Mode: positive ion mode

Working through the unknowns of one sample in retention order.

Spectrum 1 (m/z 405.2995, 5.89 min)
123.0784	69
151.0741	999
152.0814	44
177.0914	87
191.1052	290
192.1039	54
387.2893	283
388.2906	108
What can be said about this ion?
Tentatively 11'-Carboxy-gamma-chromanol, Cc1c(O)cc2c(c1C)OC(C)(CCCC(C)CCCC(C)CCC(=O)O)CC2 or a related isomer (C25H40O4, [M+H]+).
Candidates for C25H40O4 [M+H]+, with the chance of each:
11'-Carboxy-gamma-chromanol, Cc1c(O)cc2c(c1C)OC(C)(CCCC(C)CCCC(C)CCC(=O)O)CC2, p=0.67
something else, p=0.33
Peaks:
387.2893 = C25H39O3+ (H2O lost)
191.1052 = C12H15O2+
177.0914 = C11H13O2+
151.0741 = C9H11O2+

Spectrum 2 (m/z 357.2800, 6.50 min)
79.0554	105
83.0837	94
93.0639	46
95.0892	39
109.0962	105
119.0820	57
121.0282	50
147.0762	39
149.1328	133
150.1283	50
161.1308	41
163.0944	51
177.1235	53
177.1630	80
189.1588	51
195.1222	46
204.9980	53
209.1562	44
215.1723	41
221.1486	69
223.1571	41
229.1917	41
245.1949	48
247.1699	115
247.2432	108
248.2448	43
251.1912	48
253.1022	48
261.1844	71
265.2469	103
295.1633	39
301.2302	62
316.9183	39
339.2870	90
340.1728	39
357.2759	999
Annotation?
Best ion formula, uncertain: C24H37O2+. A better scan would help confirm this.

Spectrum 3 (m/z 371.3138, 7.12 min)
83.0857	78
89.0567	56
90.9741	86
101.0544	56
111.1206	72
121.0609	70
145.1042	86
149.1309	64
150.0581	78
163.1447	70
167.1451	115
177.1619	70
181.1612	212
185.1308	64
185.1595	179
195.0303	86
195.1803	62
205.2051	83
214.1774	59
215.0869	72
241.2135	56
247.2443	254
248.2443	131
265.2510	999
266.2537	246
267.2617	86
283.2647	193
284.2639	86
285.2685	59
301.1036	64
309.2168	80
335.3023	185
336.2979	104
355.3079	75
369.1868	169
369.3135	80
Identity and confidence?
Best ion formula, uncertain: C22H43O4+. Some main peaks are unassigned, so the spectrum may be mixed.
